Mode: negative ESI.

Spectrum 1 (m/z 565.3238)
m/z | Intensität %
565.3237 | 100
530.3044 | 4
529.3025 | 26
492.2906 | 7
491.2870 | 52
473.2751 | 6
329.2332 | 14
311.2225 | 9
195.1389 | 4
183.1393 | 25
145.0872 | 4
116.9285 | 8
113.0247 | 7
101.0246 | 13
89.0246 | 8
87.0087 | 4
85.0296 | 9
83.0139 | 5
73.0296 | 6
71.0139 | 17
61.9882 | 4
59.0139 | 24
Tentative composition C27H49O12-. Estimated probability 0.61. Energy setting: 27.5.
Peak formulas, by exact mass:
- 59.0139 C2H3O2-
- 71.0139 C3H3O2-
- 73.0296 C3H5O2-
- 83.0139 C4H3O2-
- 85.0296 C4H5O2-
- 87.0087 C3H3O3-
- 89.0246 C3H5O3-
- 101.0246 C4H5O3-
- 113.0247 C5H5O3-
- 145.0872 C7H13O3-
- 183.1393 C11H19O2-
- 195.1389 C12H19O2-
- 329.2332 C18H33O5-
- 491.2870 C24H43O10- (loss of C3H6O2)
- 529.3025 C27H45O10- (loss of 2 H2O)
- 565.3237 C27H49O12- (precursor)

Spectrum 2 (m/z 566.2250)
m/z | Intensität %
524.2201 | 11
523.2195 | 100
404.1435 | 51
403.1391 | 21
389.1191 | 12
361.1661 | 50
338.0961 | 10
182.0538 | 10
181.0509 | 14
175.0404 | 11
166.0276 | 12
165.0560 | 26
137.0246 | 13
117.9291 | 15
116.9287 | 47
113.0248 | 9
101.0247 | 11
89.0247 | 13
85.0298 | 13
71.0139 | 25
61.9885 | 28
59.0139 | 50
Tentative composition C27H36NO12-. Estimated probability 0.76. Energy setting: 27.5.
Peak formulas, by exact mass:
- 59.0139 C2H3O2-
- 71.0139 C3H3O2-
- 85.0298 C4H5O2-
- 89.0247 C3H5O3-
- 101.0247 C4H5O3-
- 113.0248 C5H5O3-
- 137.0246 C7H5O3-
- 165.0560 C9H9O3-
- 166.0276 C8H6O4-•
- 175.0404 C10H7O3-
- 181.0509 C9H9O4-
- 361.1661 C20H25O6-
- 523.2195 C26H35O11- (loss of HNCO)

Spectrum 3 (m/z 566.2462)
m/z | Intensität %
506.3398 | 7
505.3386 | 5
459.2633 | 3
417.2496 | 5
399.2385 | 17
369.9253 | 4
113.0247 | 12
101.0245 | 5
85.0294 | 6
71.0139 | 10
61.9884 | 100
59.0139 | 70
Tentative composition C24H40NO14-. Estimated probability 0.51. Energy setting: 27.5.
Peak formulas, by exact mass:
- 59.0139 C2H3O2-
- 71.0139 C3H3O2-
- 85.0294 C4H5O2-
- 101.0245 C4H5O3-
- 113.0247 C5H5O3-
- 417.2496 C21H37O8- (loss of C3H3NO6)

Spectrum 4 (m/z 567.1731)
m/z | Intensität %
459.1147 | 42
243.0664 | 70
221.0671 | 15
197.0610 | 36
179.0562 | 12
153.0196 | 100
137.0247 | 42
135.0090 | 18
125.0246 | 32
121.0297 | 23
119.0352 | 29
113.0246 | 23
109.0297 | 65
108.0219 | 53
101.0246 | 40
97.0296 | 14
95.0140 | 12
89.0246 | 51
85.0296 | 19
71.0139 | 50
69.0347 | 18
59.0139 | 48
Tentative composition C26H31O14-. Estimated probability 0.79. Energy setting: 27.5.
Peak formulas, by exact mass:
- 59.0139 C2H3O2-
- 69.0347 C4H5O-
- 71.0139 C3H3O2-
- 85.0296 C4H5O2-
- 89.0246 C3H5O3-
- 95.0140 C5H3O2-
- 97.0296 C5H5O2-
- 101.0246 C4H5O3-
- 108.0219 C6H4O2-•
- 109.0297 C6H5O2-
- 113.0246 C5H5O3-
- 119.0352 C4H7O4-
- 121.0297 C7H5O2-
- 125.0246 C6H5O3-
- 137.0247 C7H5O3-
- 153.0196 C7H5O4-
- 179.0562 C6H11O6-
- 197.0610 C13H9O2-
- 221.0671 C8H13O7-
- 243.0664 C14H11O4-
- 459.1147 C19H23O13- (loss of C7H8O)

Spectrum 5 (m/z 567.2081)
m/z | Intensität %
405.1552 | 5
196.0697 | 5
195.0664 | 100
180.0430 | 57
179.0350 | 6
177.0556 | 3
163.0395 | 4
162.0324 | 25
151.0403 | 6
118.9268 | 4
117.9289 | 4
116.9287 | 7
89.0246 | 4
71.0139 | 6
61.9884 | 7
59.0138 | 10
Tentatively Citrusin B, COc1cc(C(O)C(CO)Oc2c(OC)cc(C=CCO)cc2OC)ccc1OC1OC(CO)C(O)C(O)C1O or a related isomer (C27H36O13, [M-H]-). Estimated probability 0.51. Energy setting: 27.5.
Chance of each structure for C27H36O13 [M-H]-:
- COc1cc(C=CCO)ccc1OC(CO)C(OC1OC(CO)C(O)C(O)C1O)c1cc(OC)c(O)c(OC)c1, p=0.08
- Guaiacylglycerol beta-sinapyl ether 7-O-glucoside, COc1cc(C(OC2OC(CO)C(O)C(O)C2O)C(CO)Oc2c(OC)cc(C=CCO)cc2OC)ccc1O, p=0.04
- Citrusin B, COc1cc(C(O)C(CO)Oc2c(OC)cc(C=CCO)cc2OC)ccc1OC1OC(CO)C(O)C(O)C1O, p=0.03
- not listed, p=0.85
Peak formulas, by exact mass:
- 59.0138 C2H3O2-
- 71.0139 C3H3O2-
- 151.0403 C8H7O3-
- 162.0324 C9H6O3-•
- 179.0350 C9H7O4-
- 180.0430 C9H8O4-•
- 195.0664 C10H11O4-
- 405.1552 C21H25O8- (loss of C6H10O5)

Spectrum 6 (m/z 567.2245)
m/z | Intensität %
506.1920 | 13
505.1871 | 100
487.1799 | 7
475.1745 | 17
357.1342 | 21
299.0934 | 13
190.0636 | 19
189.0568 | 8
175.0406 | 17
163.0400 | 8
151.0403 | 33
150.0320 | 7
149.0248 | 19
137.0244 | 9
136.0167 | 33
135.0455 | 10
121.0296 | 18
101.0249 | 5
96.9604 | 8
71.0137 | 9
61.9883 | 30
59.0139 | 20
Tentative composition C31H35O10-. Estimated probability 0.59. Energy setting: 27.5.
Peak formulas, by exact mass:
- 59.0139 C2H3O2-
- 71.0137 C3H3O2-
- 101.0249 C4H5O3-
- 121.0296 C7H5O2-
- 135.0455 C8H7O2-
- 136.0167 C7H4O3-•
- 137.0244 C7H5O3-
- 149.0248 C8H5O3-
- 151.0403 C8H7O3-
- 163.0400 C9H7O3-
- 175.0406 C10H7O3-
- 189.0568 C11H9O3-
- 190.0636 C11H10O3-•
- 299.0934 C17H15O5-
- 357.1342 C20H21O6-
- 505.1871 C29H29O8- (loss of C2H6O2)

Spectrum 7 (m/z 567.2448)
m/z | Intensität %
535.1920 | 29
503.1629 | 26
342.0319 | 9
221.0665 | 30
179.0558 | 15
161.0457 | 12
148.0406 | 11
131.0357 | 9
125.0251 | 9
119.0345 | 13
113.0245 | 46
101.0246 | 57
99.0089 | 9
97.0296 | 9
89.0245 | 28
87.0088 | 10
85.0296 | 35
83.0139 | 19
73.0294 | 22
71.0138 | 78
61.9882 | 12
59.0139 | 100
Tentative composition C28H39O12-. Estimated probability 0.76. Energy setting: 27.5.
Peak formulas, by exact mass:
- 59.0139 C2H3O2-
- 71.0138 C3H3O2-
- 73.0294 C3H5O2-
- 83.0139 C4H3O2-
- 85.0296 C4H5O2-
- 87.0088 C3H3O3-
- 89.0245 C3H5O3-
- 97.0296 C5H5O2-
- 99.0089 C4H3O3-
- 101.0246 C4H5O3-
- 113.0245 C5H5O3-
- 119.0345 C4H7O4-
- 125.0251 C6H5O3-
- 131.0357 C5H7O4-
- 161.0457 C6H9O5-
- 179.0558 C6H11O6-
- 221.0665 C8H13O7-

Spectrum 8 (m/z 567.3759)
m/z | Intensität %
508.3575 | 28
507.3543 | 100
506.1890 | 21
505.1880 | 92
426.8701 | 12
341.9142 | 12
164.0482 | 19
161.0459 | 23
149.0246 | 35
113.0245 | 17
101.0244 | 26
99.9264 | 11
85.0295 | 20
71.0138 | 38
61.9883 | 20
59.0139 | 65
By mass alone: 161.0459 C6H9O5-, 113.0245 C5H5O3-, 101.0244 C4H5O3-, 85.0295 C4H5O2-, 71.0138 C3H3O2-, 59.0139 C2H3O2-. Energy setting: 27.5.

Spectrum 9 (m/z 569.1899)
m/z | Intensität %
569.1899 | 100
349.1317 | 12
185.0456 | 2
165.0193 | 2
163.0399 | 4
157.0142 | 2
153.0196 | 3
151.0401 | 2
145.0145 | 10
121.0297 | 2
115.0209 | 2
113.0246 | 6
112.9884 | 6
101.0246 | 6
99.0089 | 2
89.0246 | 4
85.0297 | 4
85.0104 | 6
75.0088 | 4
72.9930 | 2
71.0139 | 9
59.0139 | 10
By mass alone: 165.0193 C8H5O4-, 151.0401 C8H7O3-, 145.0145 C5H5O5-, 113.0246 C5H5O3-, 101.0246 C4H5O3-, 99.0089 C4H3O3-, 89.0246 C3H5O3-, 85.0297 C4H5O2-, 75.0088 C2H3O3-, 72.9930 C2HO3-, 71.0139 C3H3O2-, 59.0139 C2H3O2-. Energy setting: 27.5.

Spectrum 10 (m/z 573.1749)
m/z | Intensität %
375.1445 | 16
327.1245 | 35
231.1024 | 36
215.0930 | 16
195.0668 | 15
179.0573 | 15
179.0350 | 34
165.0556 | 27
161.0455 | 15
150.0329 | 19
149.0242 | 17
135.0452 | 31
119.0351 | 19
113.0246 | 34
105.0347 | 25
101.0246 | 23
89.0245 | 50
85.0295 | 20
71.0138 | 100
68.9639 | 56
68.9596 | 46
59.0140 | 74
C26H34ClO12-; most likely C26H34O12 as [M+Cl]-. No structure assigned. Estimated probability 0.76. Energy setting: 27.5.
Peak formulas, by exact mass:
- 59.0140 C2H3O2-
- 71.0138 C3H3O2-
- 85.0295 C4H5O2-
- 89.0245 C3H5O3-
- 101.0246 C4H5O3-
- 105.0347 C7H5O-
- 113.0246 C5H5O3-
- 119.0351 C4H7O4-
- 135.0452 C8H7O2-
- 149.0242 C8H5O3-
- 150.0329 C8H6O3-•
- 161.0455 C6H9O5-
- 165.0556 C9H9O3-
- 179.0350 C9H7O4-
- 179.0573 C6H11O6-
- 195.0668 C10H11O4-
- 215.0930 C10H15O5-
- 231.1024 C14H15O3-
- 327.1245 C19H19O5-
- 375.1445 C14H28ClO9- (loss of C12H6O3)

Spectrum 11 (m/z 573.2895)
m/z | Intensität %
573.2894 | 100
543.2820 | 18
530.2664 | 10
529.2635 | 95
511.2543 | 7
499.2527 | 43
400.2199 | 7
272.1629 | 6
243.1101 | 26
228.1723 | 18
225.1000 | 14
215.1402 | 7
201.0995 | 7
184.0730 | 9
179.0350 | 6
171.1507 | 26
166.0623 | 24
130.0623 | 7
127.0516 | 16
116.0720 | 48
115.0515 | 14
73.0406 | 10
Tentative composition C24H41N6O10-. Estimated probability 0.70. Energy setting: 27.5.
Peak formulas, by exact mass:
- 73.0406 C2H5N2O-
- 115.0515 C4H7N2O2-
- 116.0720 C5H10NO2-
- 127.0516 C5H7N2O2-
- 130.0623 C4H8N3O2-
- 166.0623 C7H8N3O2-
- 171.1507 C9H19N2O-
- 179.0350 C9H7O4-
- 184.0730 C7H10N3O3-
- 201.0995 C7H13N4O3-
- 215.1402 C10H19N2O3-
- 225.1000 C9H13N4O3-
- 228.1723 C11H22N3O2-
- 272.1629 C12H22N3O4-
- 499.2527 C21H35N6O8- (loss of C3H6O2)
- 511.2543 C22H35N6O8- (loss of C2H6O2)
- 529.2635 C22H37N6O9- (loss of C2H4O)
- 573.2894 C24H41N6O10- (precursor)

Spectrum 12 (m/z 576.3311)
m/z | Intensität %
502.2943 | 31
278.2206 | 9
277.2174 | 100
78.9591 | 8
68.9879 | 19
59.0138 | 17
C28H51NO9P-; most likely C26H48NO7P as [M+CH3COO]-. No structure assigned. Estimated probability 0.84. Energy setting: 27.5.
Peak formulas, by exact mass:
- 59.0138 C2H3O2-
- 78.9591 O3P-
- 277.2174 C18H29O2-
- 502.2943 C25H45NO7P- (loss of C3H6O2)

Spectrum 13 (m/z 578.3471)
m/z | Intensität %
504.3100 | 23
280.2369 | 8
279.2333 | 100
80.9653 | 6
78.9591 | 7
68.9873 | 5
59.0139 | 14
Tentatively the lipid LPC 18:2 (C26H50NO7P, [M+CH3COO]-). Estimated probability 0.50. Energy setting: 27.5.
Peak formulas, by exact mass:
- 59.0139 C2H3O2-
- 78.9591 O3P-
- 279.2333 C18H31O2-
- 504.3100 C25H47NO7P- (loss of C3H6O2)

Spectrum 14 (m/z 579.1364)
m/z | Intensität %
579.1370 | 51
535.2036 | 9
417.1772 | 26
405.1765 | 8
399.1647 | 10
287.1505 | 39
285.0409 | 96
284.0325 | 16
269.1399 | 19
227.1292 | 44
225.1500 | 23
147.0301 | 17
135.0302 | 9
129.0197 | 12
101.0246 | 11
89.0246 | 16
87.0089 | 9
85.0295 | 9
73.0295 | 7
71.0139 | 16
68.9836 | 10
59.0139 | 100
C26H27O15-; most likely C26H28O15 as [M-H]-. No structure assigned. Estimated probability 0.79. Energy setting: 27.5.
Peak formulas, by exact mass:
- 59.0139 C2H3O2-
- 71.0139 C3H3O2-
- 73.0295 C3H5O2-
- 85.0295 C4H5O2-
- 87.0089 C3H3O3-
- 89.0246 C3H5O3-
- 101.0246 C4H5O3-
- 129.0197 C5H5O4-
- 135.0302 C4H7O5-
- 147.0301 C5H7O5-
- 227.1292 C12H19O4-
- 269.1399 C14H21O5-
- 284.0325 C15H8O6-•
- 285.0409 C15H9O6-
- 579.1370 C26H27O15- (precursor)

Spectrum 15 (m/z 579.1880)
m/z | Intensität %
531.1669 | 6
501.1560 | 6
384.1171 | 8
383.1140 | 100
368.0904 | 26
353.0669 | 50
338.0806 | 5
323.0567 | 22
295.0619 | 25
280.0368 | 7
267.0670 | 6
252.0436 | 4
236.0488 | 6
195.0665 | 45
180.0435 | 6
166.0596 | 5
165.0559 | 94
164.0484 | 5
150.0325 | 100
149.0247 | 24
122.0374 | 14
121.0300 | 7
Formula candidates: C31H31O11- 0.85. The first would be C31H32O11 as [M-H]-. Assuming C31H31O11-: assigned ions: 531.1669 C30H27O9-, 501.1560 C29H25O8-, 383.1140 C21H19O7-, 353.0669 C19H13O7-, 323.0567 C18H11O6-, 295.0619 C17H11O5-, 267.0670 C16H11O4-, 195.0665 C10H11O4-, 165.0559 C9H9O3-, 149.0247 C8H5O3-, 121.0300 C7H5O2-. Energy setting: 27.5.

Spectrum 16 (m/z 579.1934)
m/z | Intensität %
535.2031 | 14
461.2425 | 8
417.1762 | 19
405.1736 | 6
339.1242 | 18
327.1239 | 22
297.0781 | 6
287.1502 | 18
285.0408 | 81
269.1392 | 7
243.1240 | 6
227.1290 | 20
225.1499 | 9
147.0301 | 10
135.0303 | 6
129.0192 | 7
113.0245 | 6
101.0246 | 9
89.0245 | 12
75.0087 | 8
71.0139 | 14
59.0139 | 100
C24H35O16-; most likely C24H36O16 as [M-H]-. No structure assigned. Estimated probability 0.79. Energy setting: 27.5.
Peak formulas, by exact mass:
- 59.0139 C2H3O2-
- 71.0139 C3H3O2-
- 75.0087 C2H3O3-
- 89.0245 C3H5O3-
- 101.0246 C4H5O3-
- 113.0245 C5H5O3-
- 129.0192 C5H5O4-
- 135.0303 C4H7O5-
- 147.0301 C5H7O5-
- 225.1499 C13H21O3-
- 227.1290 C12H19O4-
- 243.1240 C12H19O5-
- 269.1392 C14H21O5-
- 285.0408 C15H9O6-
- 287.1502 C14H23O6-
- 297.0781 C17H13O5-
- 535.2031 C23H35O14- (loss of CO2)

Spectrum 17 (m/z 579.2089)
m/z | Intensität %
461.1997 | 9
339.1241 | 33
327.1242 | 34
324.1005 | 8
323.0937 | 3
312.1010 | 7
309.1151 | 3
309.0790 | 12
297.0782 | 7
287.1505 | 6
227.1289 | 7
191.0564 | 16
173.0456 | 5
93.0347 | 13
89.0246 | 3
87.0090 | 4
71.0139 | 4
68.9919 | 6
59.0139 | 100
[M+CH3COO]- of C26H32O11; probably Dehydrodiconiferyl alcohol 4-O-beta-D-glucopyranoside, COc1cc(C2Oc3c(OC)cc(C=CCO)cc3C2CO)ccc1OC1OC(CO)C(O)C(O)C1O or a near isomer. Estimated probability 0.78. Energy setting: 27.5.
Chance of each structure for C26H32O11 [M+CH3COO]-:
- Dehydrodiconiferyl alcohol 4-O-beta-D-glucopyranoside, COc1cc(C2Oc3c(OC)cc(C=CCO)cc3C2CO)ccc1OC1OC(CO)C(O)C(O)C1O, p=0.35
- COc1cc(C2Oc3c(OC)cc(C=CCO)cc3C2COC2OC(CO)C(O)C(O)C2O)ccc1O, p=0.10
- COc1cc(C2Oc3c(OC)cc(C=CCOC4OC(CO)C(O)C(O)C4O)cc3C2CO)ccc1O, p=0.10
- COc1cc(C2Oc3c(OC)cc(C4(O)CC4)cc3C2CO)ccc1OC1OC(CO)C(O)C(O)C1O, p=0.04
- not listed, p=0.41
Peak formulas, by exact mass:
- 59.0139 C2H3O2-
- 71.0139 C3H3O2-
- 93.0347 C6H5O-
- 173.0456 C7H9O5-
- 191.0564 C7H11O6-
- 227.1289 C12H19O4-
- 287.1505 C14H23O6-
- 297.0782 C17H13O5-
- 327.1242 C19H19O5-
- 339.1241 C20H19O5-

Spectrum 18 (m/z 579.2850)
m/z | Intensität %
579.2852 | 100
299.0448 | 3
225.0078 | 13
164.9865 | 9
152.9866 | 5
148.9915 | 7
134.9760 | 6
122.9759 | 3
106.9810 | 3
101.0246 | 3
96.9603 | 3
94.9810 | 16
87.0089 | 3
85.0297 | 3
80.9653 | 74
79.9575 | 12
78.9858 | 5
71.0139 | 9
Likely the lipid SQMG 18:2 (C27H48O11S, [M-H]-). Estimated probability 0.85. Energy setting: 27.5.
Peak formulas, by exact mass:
- 71.0139 C3H3O2-
- 78.9858 CH3O2S-
- 80.9653 HO3S-
- 87.0089 C3H3O3-
- 94.9810 CH3O3S-
- 96.9603 HO4S-
- 106.9810 C2H3O3S-
- 122.9759 C2H3O4S-
- 134.9760 C3H3O4S-
- 148.9915 C4H5O4S-
- 152.9866 C3H5O5S-
- 164.9865 C4H5O5S-
- 225.0078 C6H9O7S-
- 579.2852 C27H47O11S- (precursor)

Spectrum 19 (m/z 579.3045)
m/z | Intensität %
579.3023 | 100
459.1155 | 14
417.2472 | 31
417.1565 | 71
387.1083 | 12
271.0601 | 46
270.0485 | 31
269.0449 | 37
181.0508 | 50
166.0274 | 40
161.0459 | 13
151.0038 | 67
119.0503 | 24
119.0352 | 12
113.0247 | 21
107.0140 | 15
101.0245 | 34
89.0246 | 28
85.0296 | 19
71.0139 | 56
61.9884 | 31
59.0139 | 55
By mass alone: 161.0459 C6H9O5-, 119.0352 C4H7O4-, 113.0247 C5H5O3-, 101.0245 C4H5O3-, 89.0246 C3H5O3-, 85.0296 C4H5O2-, 71.0139 C3H3O2-, 59.0139 C2H3O2-. Formula candidates: C28H43N4O9- 0.11. Energy setting: 27.5.

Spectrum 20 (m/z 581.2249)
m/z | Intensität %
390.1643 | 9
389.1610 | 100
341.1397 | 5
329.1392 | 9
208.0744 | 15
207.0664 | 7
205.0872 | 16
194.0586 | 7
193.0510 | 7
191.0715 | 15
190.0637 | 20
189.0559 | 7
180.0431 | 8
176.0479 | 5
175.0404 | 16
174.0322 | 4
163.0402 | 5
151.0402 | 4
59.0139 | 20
Tentatively Tortoside B (Manglieside E), COc1cc(C2OCC(Cc3cc(OC)c(OC4OC(CO)C(O)C(O)C4O)c(OC)c3)C2CO)cc(OC)c1O or a related isomer (C28H38O13, [M-H]-). Estimated probability 0.51. Energy setting: 27.5.
Peak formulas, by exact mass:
- 59.0139 C2H3O2-
- 151.0402 C8H7O3-
- 163.0402 C9H7O3-
- 175.0404 C10H7O3-
- 189.0559 C11H9O3-
- 190.0637 C11H10O3-•
- 191.0715 C11H11O3-
- 193.0510 C10H9O4-
- 205.0872 C12H13O3-
- 207.0664 C11H11O4-
- 208.0744 C11H12O4-•
- 329.1392 C19H21O5-
- 341.1397 C20H21O5-
- 389.1610 C21H25O7- (loss of C7H12O6)

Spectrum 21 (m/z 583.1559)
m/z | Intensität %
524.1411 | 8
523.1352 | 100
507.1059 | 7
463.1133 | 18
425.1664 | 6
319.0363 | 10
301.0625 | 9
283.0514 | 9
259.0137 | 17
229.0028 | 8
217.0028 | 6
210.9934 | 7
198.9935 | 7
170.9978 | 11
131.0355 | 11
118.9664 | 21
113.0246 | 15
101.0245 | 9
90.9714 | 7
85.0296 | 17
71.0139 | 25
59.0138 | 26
Neutral losses: C2H4O2 to 523.1352. By mass alone: 131.0355 C5H7O4-, 113.0246 C5H5O3-, 101.0245 C4H5O3-, 85.0296 C4H5O2-, 71.0139 C3H3O2-, 59.0138 C2H3O2-. Energy setting: 27.5.

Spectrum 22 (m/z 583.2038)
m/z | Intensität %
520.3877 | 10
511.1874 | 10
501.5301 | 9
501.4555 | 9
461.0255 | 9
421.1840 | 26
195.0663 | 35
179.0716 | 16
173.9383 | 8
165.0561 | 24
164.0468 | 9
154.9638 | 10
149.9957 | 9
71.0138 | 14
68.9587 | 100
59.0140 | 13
Tentative composition C27H35O14-. Energy setting: 27.5.

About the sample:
Source given for the study: Platycodon grandiflorus
Instrument: Q Exactive
Data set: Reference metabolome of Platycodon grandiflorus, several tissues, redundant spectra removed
